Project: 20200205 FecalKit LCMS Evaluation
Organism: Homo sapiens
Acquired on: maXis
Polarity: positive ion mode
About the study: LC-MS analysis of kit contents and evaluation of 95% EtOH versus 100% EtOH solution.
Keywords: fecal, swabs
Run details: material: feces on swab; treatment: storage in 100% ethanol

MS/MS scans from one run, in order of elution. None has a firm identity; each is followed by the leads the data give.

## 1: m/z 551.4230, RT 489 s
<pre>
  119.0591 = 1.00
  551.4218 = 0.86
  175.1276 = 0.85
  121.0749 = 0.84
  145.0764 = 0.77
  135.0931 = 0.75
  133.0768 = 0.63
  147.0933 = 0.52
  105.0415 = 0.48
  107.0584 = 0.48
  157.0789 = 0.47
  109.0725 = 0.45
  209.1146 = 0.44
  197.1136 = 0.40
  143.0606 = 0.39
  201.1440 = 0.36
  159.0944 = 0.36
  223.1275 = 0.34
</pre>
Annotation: Small ions: 145.0764 C9H9N2+, 143.0606 C9H7N2+. No formula scored well. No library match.

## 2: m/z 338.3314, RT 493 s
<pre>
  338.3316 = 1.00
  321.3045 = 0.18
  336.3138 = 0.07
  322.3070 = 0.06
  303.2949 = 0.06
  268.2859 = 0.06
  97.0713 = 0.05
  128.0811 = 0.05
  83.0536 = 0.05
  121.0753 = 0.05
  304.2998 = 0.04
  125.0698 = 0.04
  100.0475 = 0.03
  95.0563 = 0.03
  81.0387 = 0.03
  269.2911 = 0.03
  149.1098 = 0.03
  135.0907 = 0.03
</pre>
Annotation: Precursor loses NH3 to 321.3045. Small ions: 128.0811 C5H10N3O+, 121.0753 C7H9N2+. No formula scored well. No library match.

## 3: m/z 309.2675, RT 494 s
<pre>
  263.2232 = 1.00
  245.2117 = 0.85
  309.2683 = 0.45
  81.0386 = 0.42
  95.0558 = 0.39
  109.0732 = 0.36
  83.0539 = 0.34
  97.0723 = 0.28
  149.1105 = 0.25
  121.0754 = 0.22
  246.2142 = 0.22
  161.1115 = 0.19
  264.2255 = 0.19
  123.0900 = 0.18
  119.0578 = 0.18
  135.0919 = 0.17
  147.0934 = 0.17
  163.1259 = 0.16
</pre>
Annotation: Precursor loses C2H6O to 263.2232. No formula scored well. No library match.

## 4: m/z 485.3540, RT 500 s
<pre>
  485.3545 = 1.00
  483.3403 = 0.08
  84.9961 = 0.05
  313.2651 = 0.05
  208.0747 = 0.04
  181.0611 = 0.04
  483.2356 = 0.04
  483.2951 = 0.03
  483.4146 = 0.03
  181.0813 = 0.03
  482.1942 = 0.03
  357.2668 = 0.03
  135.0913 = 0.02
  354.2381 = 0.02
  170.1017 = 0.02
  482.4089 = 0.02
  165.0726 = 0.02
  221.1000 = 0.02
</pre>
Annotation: Small ions: 135.0913 C8H11N2+. No formula scored well. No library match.

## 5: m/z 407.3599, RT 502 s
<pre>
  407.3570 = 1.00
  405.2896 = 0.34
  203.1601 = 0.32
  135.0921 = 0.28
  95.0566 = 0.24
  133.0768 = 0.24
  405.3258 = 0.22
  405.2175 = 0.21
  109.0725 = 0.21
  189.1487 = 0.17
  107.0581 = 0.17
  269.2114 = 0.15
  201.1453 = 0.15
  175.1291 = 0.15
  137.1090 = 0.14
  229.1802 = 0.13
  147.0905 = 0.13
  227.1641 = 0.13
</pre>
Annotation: Small ions: 135.0921 C8H11N2+. No formula scored well. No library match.

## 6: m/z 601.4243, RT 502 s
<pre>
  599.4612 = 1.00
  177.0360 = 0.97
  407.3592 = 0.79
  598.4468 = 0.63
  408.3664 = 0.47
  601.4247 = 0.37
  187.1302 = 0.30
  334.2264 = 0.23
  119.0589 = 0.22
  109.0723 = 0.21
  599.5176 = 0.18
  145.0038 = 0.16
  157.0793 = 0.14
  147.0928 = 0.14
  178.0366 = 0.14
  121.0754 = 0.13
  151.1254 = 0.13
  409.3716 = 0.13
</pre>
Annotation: Small ions: 121.0754 C7H9N2+. No formula scored well. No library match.

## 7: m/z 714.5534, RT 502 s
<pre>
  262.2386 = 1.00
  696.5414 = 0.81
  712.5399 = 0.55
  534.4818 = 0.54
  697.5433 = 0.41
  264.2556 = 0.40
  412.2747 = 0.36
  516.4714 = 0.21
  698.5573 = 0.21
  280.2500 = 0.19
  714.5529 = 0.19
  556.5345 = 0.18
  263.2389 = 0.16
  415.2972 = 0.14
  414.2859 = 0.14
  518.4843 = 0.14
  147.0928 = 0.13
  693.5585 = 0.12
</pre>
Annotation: Best ion formula, uncertain: C40H76NO9+. Confidence 0.56.
Peaks:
  262.2386 C14H32NO3+
  414.2859 C22H40NO6+
  516.4714 C38H60+•
  518.4843 C38H62+•
  534.4818 C38H62O+•
  696.5414 C40H74NO8+ (loss of H2O)
  714.5529 C40H76NO9+ (precursor)

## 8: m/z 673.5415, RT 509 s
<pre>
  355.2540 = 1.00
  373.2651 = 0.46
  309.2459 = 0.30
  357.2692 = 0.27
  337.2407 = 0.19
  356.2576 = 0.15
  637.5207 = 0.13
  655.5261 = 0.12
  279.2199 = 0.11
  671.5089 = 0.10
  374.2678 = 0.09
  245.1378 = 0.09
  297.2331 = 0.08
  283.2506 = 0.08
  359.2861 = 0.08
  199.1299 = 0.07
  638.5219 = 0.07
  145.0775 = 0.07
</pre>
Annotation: Precursor loses H2O to 655.5261. No formula scored well. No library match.

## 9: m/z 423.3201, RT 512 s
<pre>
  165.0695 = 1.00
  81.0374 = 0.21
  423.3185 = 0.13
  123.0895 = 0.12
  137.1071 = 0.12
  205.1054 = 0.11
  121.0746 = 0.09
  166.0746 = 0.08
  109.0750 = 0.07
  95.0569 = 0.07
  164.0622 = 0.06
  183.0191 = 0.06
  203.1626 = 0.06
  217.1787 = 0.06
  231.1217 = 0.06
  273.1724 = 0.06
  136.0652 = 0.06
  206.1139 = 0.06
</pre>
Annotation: Small ions: 137.1071 C8H13N2+. No formula scored well. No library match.

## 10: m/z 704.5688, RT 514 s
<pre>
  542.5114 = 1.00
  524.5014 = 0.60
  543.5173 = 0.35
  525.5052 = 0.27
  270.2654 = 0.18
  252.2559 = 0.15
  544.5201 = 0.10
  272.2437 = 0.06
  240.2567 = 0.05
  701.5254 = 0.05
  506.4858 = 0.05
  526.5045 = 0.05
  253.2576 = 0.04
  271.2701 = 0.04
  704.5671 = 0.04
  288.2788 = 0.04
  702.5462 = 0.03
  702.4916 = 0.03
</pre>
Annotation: Likely formula C39H77NO9 ([M+H]+, ion C39H78NO9+). Confidence 0.89.
Peaks:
  524.5014 C33H66NO3+ (loss of C6H12O6)
  542.5114 C33H68NO4+ (loss of C6H10O5)
  704.5671 C39H78NO9+ (precursor)

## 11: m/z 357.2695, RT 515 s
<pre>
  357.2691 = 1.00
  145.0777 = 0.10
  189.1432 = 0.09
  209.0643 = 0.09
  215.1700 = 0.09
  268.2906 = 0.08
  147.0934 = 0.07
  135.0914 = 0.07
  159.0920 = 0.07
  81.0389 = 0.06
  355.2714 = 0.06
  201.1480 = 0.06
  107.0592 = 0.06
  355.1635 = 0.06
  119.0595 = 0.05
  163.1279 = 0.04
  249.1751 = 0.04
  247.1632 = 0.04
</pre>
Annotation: Small ions: 135.0914 C8H11N2+, 119.0595 C7H7N2+. No formula scored well. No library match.

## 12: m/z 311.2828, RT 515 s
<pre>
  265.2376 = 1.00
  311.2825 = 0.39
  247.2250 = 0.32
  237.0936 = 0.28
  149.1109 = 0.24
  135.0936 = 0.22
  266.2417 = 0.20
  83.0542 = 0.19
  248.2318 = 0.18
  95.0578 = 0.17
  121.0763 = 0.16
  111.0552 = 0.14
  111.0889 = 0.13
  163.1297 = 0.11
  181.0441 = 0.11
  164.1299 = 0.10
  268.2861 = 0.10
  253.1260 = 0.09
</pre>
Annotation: Small ions: 111.0552 C5H7N2O+. No formula scored well. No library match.

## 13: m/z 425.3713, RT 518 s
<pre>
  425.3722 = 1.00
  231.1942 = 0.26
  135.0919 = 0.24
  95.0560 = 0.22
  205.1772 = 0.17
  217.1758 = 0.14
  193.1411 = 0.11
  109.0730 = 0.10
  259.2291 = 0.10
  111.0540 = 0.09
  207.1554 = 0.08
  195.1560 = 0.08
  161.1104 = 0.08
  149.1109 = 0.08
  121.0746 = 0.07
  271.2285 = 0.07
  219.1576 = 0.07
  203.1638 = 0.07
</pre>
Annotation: Small ions: 135.0919 C8H11N2+. No formula scored well. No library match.

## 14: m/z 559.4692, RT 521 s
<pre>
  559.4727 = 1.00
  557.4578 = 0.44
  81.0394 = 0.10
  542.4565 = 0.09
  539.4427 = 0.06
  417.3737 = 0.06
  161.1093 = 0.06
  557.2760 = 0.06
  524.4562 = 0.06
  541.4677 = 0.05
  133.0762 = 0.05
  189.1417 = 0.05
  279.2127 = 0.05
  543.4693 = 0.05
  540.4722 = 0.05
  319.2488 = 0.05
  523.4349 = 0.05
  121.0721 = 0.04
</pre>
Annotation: Small ions: 133.0762 C8H9N2+. No formula scored well. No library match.

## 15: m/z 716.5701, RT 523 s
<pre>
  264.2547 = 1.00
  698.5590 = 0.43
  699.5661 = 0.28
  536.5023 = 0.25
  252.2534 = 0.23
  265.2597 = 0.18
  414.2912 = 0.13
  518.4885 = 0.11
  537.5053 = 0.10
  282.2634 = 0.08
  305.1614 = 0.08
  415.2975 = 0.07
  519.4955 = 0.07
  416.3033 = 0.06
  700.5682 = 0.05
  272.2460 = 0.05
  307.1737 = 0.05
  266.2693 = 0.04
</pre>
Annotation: Composition C40H78NO9+; not identified further. Much of the strong signal is not assigned to this ion.

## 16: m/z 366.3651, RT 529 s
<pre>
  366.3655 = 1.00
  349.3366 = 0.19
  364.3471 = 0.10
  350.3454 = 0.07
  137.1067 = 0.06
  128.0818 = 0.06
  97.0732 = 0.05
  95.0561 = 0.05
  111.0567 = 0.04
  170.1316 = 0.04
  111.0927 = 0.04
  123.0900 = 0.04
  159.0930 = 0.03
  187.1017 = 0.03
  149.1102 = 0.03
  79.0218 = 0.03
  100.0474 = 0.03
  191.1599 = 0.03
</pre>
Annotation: Precursor loses NH3 to 349.3366. Small ions: 137.1067 C8H13N2+, 128.0818 C5H10N3O+. No formula scored well. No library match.

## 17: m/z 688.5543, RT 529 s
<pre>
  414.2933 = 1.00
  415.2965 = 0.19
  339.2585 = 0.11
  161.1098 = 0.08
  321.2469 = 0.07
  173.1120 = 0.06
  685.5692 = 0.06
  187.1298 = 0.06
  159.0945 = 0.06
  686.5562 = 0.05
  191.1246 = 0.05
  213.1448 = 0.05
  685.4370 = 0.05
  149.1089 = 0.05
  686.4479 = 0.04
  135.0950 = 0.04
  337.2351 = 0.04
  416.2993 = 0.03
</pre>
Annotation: Best ion formula, uncertain: C42H74NO6+. This scan alone may not settle the call. Much of the strong signal is not assigned to this ion.

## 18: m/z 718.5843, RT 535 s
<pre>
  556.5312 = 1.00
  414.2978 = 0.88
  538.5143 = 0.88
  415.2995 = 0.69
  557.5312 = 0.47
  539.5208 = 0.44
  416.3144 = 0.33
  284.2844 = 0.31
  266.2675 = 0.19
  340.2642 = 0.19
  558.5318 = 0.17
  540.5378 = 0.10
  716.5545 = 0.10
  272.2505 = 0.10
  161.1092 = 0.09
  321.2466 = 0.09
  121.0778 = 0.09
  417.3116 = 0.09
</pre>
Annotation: Tentatively the lipid HexCer 34:0;O3 (C40H79NO9, [M+H]+). Confidence 0.66.
Peaks:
  340.2642 C23H34NO+
  539.5208 C38H67O+ (loss of C2H13NO8)
  540.5378 C34H70NO3+ (loss of C6H10O6)
  556.5312 C34H70NO4+ (loss of C6H10O5)
  557.5312 C38H69O2+ (loss of C2H11NO7)

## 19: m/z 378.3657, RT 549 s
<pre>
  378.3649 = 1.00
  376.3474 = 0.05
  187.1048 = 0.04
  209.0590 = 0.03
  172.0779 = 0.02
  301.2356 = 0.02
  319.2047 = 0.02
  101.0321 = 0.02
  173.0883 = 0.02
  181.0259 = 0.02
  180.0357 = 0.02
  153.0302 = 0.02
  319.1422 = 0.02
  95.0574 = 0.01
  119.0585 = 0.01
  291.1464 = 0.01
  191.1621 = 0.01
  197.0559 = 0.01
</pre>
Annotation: No formula scored well. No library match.

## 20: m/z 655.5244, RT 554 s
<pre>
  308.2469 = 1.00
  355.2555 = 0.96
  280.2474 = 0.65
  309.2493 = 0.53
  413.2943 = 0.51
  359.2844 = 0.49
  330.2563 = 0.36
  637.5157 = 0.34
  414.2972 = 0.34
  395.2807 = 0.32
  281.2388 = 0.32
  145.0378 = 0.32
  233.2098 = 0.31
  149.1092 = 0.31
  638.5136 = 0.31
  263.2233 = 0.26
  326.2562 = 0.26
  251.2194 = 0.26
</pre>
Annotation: No formula scored well. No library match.

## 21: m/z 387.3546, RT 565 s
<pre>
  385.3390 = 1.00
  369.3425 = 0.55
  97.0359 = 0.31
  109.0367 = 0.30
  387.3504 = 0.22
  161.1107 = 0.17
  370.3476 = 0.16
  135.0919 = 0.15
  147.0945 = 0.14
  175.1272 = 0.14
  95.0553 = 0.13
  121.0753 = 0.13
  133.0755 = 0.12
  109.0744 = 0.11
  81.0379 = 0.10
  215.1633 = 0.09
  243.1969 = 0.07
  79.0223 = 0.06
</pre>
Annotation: Precursor loses H2O to 369.3425. Small ions: 135.0919 C8H11N2+, 133.0755 C8H9N2+, 121.0753 C7H9N2+. No formula scored well. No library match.

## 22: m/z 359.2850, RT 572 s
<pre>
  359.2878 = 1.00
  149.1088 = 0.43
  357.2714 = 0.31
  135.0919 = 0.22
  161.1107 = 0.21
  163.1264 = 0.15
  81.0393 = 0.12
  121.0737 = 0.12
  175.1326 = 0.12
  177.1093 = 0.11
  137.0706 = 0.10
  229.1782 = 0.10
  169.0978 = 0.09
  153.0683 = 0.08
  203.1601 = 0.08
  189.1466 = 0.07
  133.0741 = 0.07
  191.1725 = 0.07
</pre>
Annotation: Small ions: 135.0919 C8H11N2+. No formula scored well. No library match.

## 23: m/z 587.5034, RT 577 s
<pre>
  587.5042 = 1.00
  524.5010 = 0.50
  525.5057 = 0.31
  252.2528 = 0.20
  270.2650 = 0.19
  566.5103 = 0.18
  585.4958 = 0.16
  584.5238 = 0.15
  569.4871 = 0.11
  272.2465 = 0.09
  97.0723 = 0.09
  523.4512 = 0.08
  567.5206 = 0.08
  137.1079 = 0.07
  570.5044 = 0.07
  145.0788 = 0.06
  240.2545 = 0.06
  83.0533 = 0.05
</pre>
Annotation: Small ions: 137.1079 C8H13N2+. No formula scored well. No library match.

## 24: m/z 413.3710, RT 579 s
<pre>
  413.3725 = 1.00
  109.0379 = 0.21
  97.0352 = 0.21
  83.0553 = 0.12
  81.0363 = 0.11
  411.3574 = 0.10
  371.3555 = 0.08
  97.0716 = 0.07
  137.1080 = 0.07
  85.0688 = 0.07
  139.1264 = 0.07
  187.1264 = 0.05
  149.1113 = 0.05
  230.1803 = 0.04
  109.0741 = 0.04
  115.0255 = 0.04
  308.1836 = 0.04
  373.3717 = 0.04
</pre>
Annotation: Small ions: 137.1080 C8H13N2+. No formula scored well. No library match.

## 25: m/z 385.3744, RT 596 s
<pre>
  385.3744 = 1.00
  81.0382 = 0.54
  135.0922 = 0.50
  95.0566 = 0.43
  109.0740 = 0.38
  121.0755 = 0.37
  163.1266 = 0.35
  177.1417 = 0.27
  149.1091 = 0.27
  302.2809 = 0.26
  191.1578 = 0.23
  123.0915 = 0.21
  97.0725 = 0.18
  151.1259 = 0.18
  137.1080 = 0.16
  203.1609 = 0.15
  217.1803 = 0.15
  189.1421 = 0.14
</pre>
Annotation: Small ions: 137.1080 C8H13N2+, 123.0915 C7H11N2+, 121.0755 C7H9N2+. No formula scored well. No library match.
